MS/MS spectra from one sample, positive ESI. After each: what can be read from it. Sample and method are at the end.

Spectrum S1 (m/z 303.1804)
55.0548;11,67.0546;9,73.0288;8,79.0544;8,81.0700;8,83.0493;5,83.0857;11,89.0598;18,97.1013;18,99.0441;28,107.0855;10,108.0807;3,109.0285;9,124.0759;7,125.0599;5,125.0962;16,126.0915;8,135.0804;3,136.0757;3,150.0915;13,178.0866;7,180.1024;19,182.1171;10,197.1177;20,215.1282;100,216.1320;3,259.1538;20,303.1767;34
C15H27O6+; most likely C15H26O6 as [M+H]+. No structure assigned. A better scan would help confirm this. RT 3.7 min.
Fragment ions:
- 259.1538 C13H23O5+ (loss of C2H4O)
- 215.1282 C11H19O4+ (loss of C4H8O2)
- 197.1177 C11H17O3+
- 125.0962 C8H13O+
- 125.0599 C7H9O2+
- 109.0285 C6H5O2+
- 107.0855 C8H11+
- 99.0441 C5H7O2+
- 97.1013 C7H13+
- 89.0598 C4H9O2+
- 83.0857 C6H11+
- 83.0493 C5H7O+
- 81.0700 C6H9+
- 79.0544 C6H7+
- 73.0288 C3H5O2+
- 67.0546 C5H7+
- 55.0548 C4H7+
Candidates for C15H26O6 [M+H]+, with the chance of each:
- 0.14 O=C1CCCCCCCC(=O)OCCOCCOCCO1 (in silico)
- 0.86 something else

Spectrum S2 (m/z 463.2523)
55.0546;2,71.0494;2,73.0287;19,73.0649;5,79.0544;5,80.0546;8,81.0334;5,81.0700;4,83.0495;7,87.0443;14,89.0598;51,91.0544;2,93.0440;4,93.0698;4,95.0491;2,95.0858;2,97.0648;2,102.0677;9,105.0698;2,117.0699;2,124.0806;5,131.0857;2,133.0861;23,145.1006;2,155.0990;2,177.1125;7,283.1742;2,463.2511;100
Low-mass fragments fit 93.0698 C7H9+, 89.0598 C4H9O2+, 87.0443 C4H7O2+, 83.0495 C5H7O+, 81.0700 C6H9+, 81.0334 C5H5O+, 79.0544 C6H7+, 73.0649 C4H9O+, 73.0287 C3H5O2+. Candidate ion formulas, none certain: C22H39O10+ 0.45. RT 3.7 min.

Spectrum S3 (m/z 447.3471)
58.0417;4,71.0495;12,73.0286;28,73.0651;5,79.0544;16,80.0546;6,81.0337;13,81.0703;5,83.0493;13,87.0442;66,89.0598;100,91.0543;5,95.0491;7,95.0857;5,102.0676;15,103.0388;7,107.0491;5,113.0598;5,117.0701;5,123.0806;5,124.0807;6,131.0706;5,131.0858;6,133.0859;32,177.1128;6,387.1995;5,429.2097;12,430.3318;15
Low-mass fragments fit 131.0858 C10H11+, 131.0706 C6H11O3+, 123.0806 C8H11O+, 103.0388 C4H7O3+, 95.0491 C6H7O+, 89.0598 C4H9O2+, 87.0442 C4H7O2+, 83.0493 C5H7O+, 81.0703 C6H9+, 81.0337 C5H5O+, 79.0544 C6H7+, 73.0286 C3H5O2+, 71.0495 C4H7O+. RT 3.7 min.

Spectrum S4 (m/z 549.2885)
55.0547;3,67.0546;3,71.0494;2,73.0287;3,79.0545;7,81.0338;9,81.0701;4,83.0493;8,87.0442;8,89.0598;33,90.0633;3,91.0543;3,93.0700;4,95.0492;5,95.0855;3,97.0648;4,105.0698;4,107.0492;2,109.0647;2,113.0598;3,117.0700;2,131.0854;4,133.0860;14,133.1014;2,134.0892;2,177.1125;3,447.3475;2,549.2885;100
[M+Na]+ of C24H46O12; best candidate, uncertain: O=C(CCCCCCC(=O)OCCOCCOCCOCCO)OCCOCCOCCOCCO. Another ion of the same compound would help confirm this. RT 3.7 min.
Fragment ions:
- 549.2885 C24H46NaO12+ (precursor)
- 131.0854 C10H11+
- 117.0700 C9H9+
- 113.0598 C6H9O2+
- 109.0647 C7H9O+
- 107.0492 C7H7O+
- 105.0698 C8H9+
- 97.0648 C6H9O+
- 95.0855 C7H11+
- 95.0492 C6H7O+
- 93.0700 C7H9+
- 91.0543 C7H7+
- 89.0598 C4H9O2+
- 87.0442 C4H7O2+
- 83.0493 C5H7O+
- 81.0701 C6H9+
- 81.0338 C5H5O+
- 79.0545 C6H7+
- 73.0287 C3H5O2+
- 71.0494 C4H7O+
- 67.0546 C5H7+
- 55.0547 C4H7+

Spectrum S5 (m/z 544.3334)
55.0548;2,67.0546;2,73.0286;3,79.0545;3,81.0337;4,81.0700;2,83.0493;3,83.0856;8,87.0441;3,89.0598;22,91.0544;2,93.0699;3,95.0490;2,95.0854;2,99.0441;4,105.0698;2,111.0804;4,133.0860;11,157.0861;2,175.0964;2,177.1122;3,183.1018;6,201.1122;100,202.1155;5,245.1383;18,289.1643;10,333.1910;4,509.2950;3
[M+NH4]+ of C24H46O12; best candidate, uncertain: O=C(CCCCCCC(=O)OCCOCCOCCOCCO)OCCOCCOCCOCCO. Class: Fatty Acyls. RT 3.7 min.
Fragment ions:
- 289.1643 C14H25O6+
- 245.1383 C12H21O5+
- 201.1122 C10H17O4+
- 183.1018 C10H15O3+
- 111.0804 C7H11O+
- 89.0598 C4H9O2+
- 83.0856 C6H11+
Candidates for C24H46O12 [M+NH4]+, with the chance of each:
- 0.61 O=C(CCCCCCC(=O)OCCOCCOCCOCCO)OCCOCCOCCOCCO
- 0.39 something else

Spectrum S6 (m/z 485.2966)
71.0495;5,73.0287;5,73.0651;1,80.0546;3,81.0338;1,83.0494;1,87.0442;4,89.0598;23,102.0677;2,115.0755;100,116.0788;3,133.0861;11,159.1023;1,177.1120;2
Low-mass fragments fit 115.0755 C6H11O2+, 89.0598 C4H9O2+. Candidate ion formulas, none certain: C23H41N4O7+ 0.36. RT 3.8 min.

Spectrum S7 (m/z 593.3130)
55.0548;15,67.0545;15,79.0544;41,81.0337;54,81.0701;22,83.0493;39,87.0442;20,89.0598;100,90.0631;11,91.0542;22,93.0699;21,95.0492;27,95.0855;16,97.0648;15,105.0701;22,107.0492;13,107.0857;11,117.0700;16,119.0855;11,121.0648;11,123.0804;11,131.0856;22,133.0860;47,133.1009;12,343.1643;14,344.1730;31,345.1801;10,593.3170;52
C26H50NaO13+; most likely C26H50O13 as [M+Na]+. No structure assigned. Another ion of the same compound would help confirm this. RT 3.8 min.
Fragment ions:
- 593.3170 C26H50NaO13+ (precursor)
- 131.0856 C10H11+
- 123.0804 C8H11O+
- 121.0648 C8H9O+
- 119.0855 C9H11+
- 117.0700 C9H9+
- 107.0857 C8H11+
- 107.0492 C7H7O+
- 105.0701 C8H9+
- 97.0648 C6H9O+
- 95.0855 C7H11+
- 95.0492 C6H7O+
- 93.0699 C7H9+
- 91.0542 C7H7+
- 89.0598 C4H9O2+
- 87.0442 C4H7O2+
- 83.0493 C5H7O+
- 81.0701 C6H9+
- 81.0337 C5H5O+
- 79.0544 C6H7+
- 67.0545 C5H7+
- 55.0548 C4H7+

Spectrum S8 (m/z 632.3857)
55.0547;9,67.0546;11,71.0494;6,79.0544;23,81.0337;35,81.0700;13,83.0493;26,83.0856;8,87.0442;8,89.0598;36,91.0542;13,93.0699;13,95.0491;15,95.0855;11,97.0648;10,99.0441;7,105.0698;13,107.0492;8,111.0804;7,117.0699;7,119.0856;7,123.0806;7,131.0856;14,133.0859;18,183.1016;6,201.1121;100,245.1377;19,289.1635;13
C28H58NO14+; most likely C28H54O14 as [M+NH4]+. No structure assigned. A better scan would help confirm this. RT 3.8 min.
Fragment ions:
- 245.1377 C12H21O5+
- 201.1121 C10H17O4+
- 183.1016 C10H15O3+
- 131.0856 C10H11+
- 123.0806 C8H11O+
- 119.0856 C9H11+
- 117.0699 C9H9+
- 111.0804 C7H11O+
- 107.0492 C7H7O+
- 105.0698 C8H9+
- 99.0441 C5H7O2+
- 97.0648 C6H9O+
- 95.0855 C7H11+
- 95.0491 C6H7O+
- 93.0699 C7H9+
- 91.0542 C7H7+
- 89.0598 C4H9O2+
- 87.0442 C4H7O2+
- 83.0856 C6H11+
- 83.0493 C5H7O+
- 81.0700 C6H9+
- 81.0337 C5H5O+
- 79.0544 C6H7+
- 71.0494 C4H7O+
- 67.0546 C5H7+
- 55.0547 C4H7+

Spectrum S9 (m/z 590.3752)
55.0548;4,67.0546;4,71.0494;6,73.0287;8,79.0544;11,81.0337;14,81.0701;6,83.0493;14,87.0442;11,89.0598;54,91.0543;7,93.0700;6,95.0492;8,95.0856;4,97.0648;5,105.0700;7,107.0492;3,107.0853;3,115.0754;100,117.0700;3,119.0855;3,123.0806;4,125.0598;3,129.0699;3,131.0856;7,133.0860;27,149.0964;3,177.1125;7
C26H56NO13+; most likely C26H52O13 as [M+NH4]+. No structure assigned. RT 3.9 min.
Fragment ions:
- 131.0856 C10H11+
- 115.0754 C6H11O2+
- 105.0700 C8H9+
- 97.0648 C6H9O+
- 95.0856 C7H11+
- 95.0492 C6H7O+
- 93.0700 C7H9+
- 91.0543 C7H7+
- 89.0598 C4H9O2+
- 87.0442 C4H7O2+
- 83.0493 C5H7O+
- 81.0701 C6H9+
- 81.0337 C5H5O+
- 79.0544 C6H7+
- 73.0287 C3H5O2+
- 71.0494 C4H7O+
- 55.0548 C4H7+
Candidates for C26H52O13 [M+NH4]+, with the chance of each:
- 0.34 CCCC(=O)OCCOCCOCCOCCOCCOCCOCCOCCOCCOCCOCCO
- 0.09 C=COCCOCCOCCOCCOCCOCCOCCOCCOCCOCCOCCOCCO
- 0.04 CC(C)C(=O)OCCOCCOCCOCCOCCOCCOCCOCCOCCOCCOCCO (in silico)
- 0.53 something else

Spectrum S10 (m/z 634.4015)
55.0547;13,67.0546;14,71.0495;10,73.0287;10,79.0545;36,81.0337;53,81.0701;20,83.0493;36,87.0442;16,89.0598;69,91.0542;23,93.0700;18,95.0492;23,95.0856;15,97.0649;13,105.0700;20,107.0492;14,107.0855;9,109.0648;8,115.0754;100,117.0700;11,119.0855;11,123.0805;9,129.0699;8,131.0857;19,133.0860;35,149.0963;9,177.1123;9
Ion formula probably C28H60NO14+. This spectrum alone may not be enough to confirm it. RT 4.0 min.
Fragment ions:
- 149.0963 C10H13O+
- 131.0857 C10H11+
- 129.0699 C10H9+
- 123.0805 C8H11O+
- 119.0855 C9H11+
- 117.0700 C9H9+
- 115.0754 C6H11O2+
- 109.0648 C7H9O+
- 107.0855 C8H11+
- 107.0492 C7H7O+
- 105.0700 C8H9+
- 97.0649 C6H9O+
- 95.0856 C7H11+
- 95.0492 C6H7O+
- 93.0700 C7H9+
- 91.0542 C7H7+
- 89.0598 C4H9O2+
- 87.0442 C4H7O2+
- 83.0493 C5H7O+
- 81.0701 C6H9+
- 81.0337 C5H5O+
- 79.0545 C6H7+
- 73.0287 C3H5O2+
- 71.0495 C4H7O+
- 67.0546 C5H7+
- 55.0547 C4H7+
Candidates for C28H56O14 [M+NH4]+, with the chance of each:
- 0.26 CCCC(=O)OCCOCCOCCOCCOCCOCCOCCOCCOCCOCCOCCOCCO
- 0.74 something else

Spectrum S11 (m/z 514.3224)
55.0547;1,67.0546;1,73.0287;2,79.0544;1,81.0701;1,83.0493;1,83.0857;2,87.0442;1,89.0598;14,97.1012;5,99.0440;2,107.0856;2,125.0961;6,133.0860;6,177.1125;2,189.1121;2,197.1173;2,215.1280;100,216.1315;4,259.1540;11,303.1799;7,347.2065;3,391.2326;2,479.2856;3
C23H48NO11+; most likely C23H44O11 as [M+NH4]+. No structure assigned. RT 4.0 min.
Fragment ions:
- 259.1540 C13H23O5+
- 215.1280 C11H19O4+
- 125.0961 C8H13O+
- 97.1012 C7H13+
- 89.0598 C4H9O2+
Candidates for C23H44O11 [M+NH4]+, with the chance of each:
- 0.15 O=C(O)CCCCCCCC(=O)OCCOCCOCCOCCOCCOCCOCCO (in silico)
- 0.07 O=C(CCCCCCCC(=O)OCCOCCOCCOCCO)OCCOCCOCCO (in silico)
- 0.78 something else

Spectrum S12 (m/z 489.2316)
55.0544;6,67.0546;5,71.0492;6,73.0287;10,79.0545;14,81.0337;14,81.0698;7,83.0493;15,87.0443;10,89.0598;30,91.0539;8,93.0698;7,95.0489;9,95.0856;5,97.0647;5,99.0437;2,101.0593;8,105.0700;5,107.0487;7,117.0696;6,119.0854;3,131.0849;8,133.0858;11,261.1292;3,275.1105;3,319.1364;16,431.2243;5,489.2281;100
Low-mass fragments fit 119.0854 C9H11+, 117.0696 C9H9+, 105.0700 C8H9+, 97.0647 C6H9O+, 95.0856 C7H11+, 95.0489 C6H7O+, 93.0698 C7H9+, 91.0539 C7H7+, 89.0598 C4H9O2+, 87.0443 C4H7O2+, 83.0493 C5H7O+, 81.0698 C6H9+, 81.0337 C5H5O+, 79.0545 C6H7+, 73.0287 C3H5O2+, 71.0492 C4H7O+, 67.0546 C5H7+, 55.0544 C4H7+. RT 4.0 min.

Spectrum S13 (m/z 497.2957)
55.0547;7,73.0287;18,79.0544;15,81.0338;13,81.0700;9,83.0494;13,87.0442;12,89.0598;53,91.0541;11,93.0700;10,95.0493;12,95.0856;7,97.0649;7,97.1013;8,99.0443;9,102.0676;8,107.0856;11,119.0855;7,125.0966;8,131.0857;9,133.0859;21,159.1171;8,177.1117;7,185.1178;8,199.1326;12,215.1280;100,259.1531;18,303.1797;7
C23H45O11+; most likely C23H44O11 as [M+H]+. No structure assigned. A better scan would help confirm this. RT 4.0 min.
Fragment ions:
- 303.1797 C15H27O6+
- 215.1280 C11H19O4+
- 199.1326 C11H19O3+
- 185.1178 C10H17O3+
- 159.1171 C12H15+
- 131.0857 C10H11+
- 125.0966 C8H13O+
- 119.0855 C9H11+
- 107.0856 C8H11+
- 99.0443 C5H7O2+
- 97.1013 C7H13+
- 97.0649 C6H9O+
- 95.0856 C7H11+
- 95.0493 C6H7O+
- 93.0700 C7H9+
- 91.0541 C7H7+
- 89.0598 C4H9O2+
- 87.0442 C4H7O2+
- 83.0494 C5H7O+
- 81.0700 C6H9+
- 81.0338 C5H5O+
- 79.0544 C6H7+
- 73.0287 C3H5O2+
- 55.0547 C4H7+
Candidates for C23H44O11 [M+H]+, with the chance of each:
- 0.06 O=C(CCCCCCCC(=O)OCCOCCOCCOCCO)OCCOCCOCCO (in silico)
- 0.04 O=C(O)CCCCCCCC(=O)OCCOCCOCCOCCOCCOCCOCCO (in silico)
- 0.90 something else

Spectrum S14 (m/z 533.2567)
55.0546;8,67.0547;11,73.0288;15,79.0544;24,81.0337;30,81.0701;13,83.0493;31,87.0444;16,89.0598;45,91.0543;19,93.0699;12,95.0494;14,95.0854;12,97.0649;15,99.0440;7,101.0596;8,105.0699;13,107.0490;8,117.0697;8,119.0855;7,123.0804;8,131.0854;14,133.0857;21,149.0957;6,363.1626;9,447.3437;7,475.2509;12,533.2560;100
Low-mass fragments fit 131.0854 C10H11+, 123.0804 C8H11O+, 119.0855 C9H11+, 117.0697 C9H9+, 107.0490 C7H7O+, 105.0699 C8H9+, 101.0596 C5H9O2+, 99.0440 C5H7O2+, 97.0649 C6H9O+, 95.0854 C7H11+, 95.0494 C6H7O+, 93.0699 C7H9+, 91.0543 C7H7+, 89.0598 C4H9O2+, 87.0444 C4H7O2+, 83.0493 C5H7O+, 81.0701 C6H9+, 81.0337 C5H5O+, 79.0544 C6H7+, 73.0288 C3H5O2+, 67.0547 C5H7+, 55.0546 C4H7+. Candidate ion formulas, none certain: C23H42NaO12+ 0.48; C29H41O7S+ 0.39. RT 4.0 min.

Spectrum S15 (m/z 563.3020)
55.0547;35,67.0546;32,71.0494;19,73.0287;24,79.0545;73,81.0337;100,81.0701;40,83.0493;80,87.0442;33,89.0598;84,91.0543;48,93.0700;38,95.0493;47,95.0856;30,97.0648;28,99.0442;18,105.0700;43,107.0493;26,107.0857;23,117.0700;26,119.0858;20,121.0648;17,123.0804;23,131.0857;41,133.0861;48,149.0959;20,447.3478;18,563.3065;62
C25H48NaO12+; most likely C25H48O12 as [M+Na]+. No structure assigned. Another ion of the same compound would help confirm this. RT 4.0 min.
Fragment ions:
- 563.3065 C25H48NaO12+ (precursor)
- 149.0959 C10H13O+
- 131.0857 C10H11+
- 123.0804 C8H11O+
- 121.0648 C8H9O+
- 119.0858 C9H11+
- 117.0700 C9H9+
- 107.0857 C8H11+
- 107.0493 C7H7O+
- 105.0700 C8H9+
- 99.0442 C5H7O2+
- 97.0648 C6H9O+
- 95.0856 C7H11+
- 95.0493 C6H7O+
- 93.0700 C7H9+
- 91.0543 C7H7+
- 89.0598 C4H9O2+
- 87.0442 C4H7O2+
- 83.0493 C5H7O+
- 81.0701 C6H9+
- 81.0337 C5H5O+
- 79.0545 C6H7+
- 73.0287 C3H5O2+
- 71.0494 C4H7O+
- 67.0546 C5H7+
- 55.0547 C4H7+

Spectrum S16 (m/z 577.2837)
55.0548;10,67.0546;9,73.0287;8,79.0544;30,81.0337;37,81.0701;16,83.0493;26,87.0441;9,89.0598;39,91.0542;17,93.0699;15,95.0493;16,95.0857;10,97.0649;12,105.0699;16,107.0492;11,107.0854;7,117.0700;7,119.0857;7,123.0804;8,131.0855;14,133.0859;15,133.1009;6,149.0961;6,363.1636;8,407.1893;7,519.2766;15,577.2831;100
C25H46NaO13+; most likely C25H46O13 as [M+Na]+. No structure assigned. Another ion of the same compound would help confirm this. RT 4.1 min.
Fragment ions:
- 577.2831 C25H46NaO13+ (precursor)
- 519.2766 C23H44NaO11+ (loss of C2H2O2)
- 407.1893 C16H32NaO10+
- 363.1636 C14H28NaO9+
- 149.0961 C10H13O+
- 131.0855 C10H11+
- 123.0804 C8H11O+
- 119.0857 C9H11+
- 117.0700 C9H9+
- 107.0854 C8H11+
- 107.0492 C7H7O+
- 105.0699 C8H9+
- 97.0649 C6H9O+
- 95.0857 C7H11+
- 95.0493 C6H7O+
- 93.0699 C7H9+
- 91.0542 C7H7+
- 89.0598 C4H9O2+
- 87.0441 C4H7O2+
- 83.0493 C5H7O+
- 81.0701 C6H9+
- 81.0337 C5H5O+
- 79.0544 C6H7+
- 73.0287 C3H5O2+
- 67.0546 C5H7+
- 55.0548 C4H7+

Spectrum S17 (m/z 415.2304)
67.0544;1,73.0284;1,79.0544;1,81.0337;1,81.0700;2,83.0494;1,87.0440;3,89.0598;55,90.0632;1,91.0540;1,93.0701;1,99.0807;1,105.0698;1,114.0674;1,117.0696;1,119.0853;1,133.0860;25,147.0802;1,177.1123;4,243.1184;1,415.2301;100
Low-mass fragments fit 89.0598 C4H9O2+, 87.0440 C4H7O2+. RT 4.1 min.

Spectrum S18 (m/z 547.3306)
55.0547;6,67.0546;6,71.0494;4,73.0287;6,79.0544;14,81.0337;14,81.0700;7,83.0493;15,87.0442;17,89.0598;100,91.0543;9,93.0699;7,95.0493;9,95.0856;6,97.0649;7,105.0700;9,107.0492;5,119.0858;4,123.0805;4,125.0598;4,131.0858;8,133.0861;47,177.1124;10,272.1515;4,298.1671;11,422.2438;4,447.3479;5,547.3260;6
[M+H]+ of C24H50O13; best candidate, uncertain: dodecaethylene glycol, OCCOCCOCCOCCOCCOCCOCCOCCOCCOCCOCCOCCO. RT 4.1 min.
Fragment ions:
- 131.0858 C10H11+
- 107.0492 C7H7O+
- 105.0700 C8H9+
- 97.0649 C6H9O+
- 95.0856 C7H11+
- 95.0493 C6H7O+
- 93.0699 C7H9+
- 91.0543 C7H7+
- 89.0598 C4H9O2+
- 87.0442 C4H7O2+
- 83.0493 C5H7O+
- 81.0700 C6H9+
- 81.0337 C5H5O+
- 79.0544 C6H7+
- 73.0287 C3H5O2+
- 71.0494 C4H7O+
- 67.0546 C5H7+
- 55.0547 C4H7+
Candidates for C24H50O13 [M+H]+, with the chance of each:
- 0.59 dodecaethylene glycol, OCCOCCOCCOCCOCCOCCOCCOCCOCCOCCOCCOCCO
- 0.41 something else

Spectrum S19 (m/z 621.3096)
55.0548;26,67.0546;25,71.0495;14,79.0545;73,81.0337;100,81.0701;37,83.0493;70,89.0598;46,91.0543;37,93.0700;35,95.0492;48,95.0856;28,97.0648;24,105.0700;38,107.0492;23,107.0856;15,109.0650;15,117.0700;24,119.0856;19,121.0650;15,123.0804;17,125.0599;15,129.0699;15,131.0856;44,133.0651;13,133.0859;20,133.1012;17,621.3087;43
Low-mass fragments fit 131.0856 C10H11+, 129.0699 C10H9+, 125.0599 C7H9O2+, 123.0804 C8H11O+, 121.0650 C8H9O+, 119.0856 C9H11+, 117.0700 C9H9+, 109.0650 C7H9O+, 107.0856 C8H11+, 107.0492 C7H7O+, 105.0700 C8H9+, 97.0648 C6H9O+, 95.0856 C7H11+, 95.0492 C6H7O+, 93.0700 C7H9+, 91.0543 C7H7+, 89.0598 C4H9O2+, 83.0493 C5H7O+, 81.0701 C6H9+, 81.0337 C5H5O+, 79.0545 C6H7+, 71.0495 C4H7O+, 67.0546 C5H7+, 55.0548 C4H7+. Candidate ion formulas, none certain: C29H49O14+ 0.42. RT 4.1 min.

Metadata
Source: Homo sapiens
Acquired on: Q Exactive
Method: C18 RP-UHPLC Q Exactive positive
Swab type: S1
Material: feces
Extract: 50% ethanol
Title: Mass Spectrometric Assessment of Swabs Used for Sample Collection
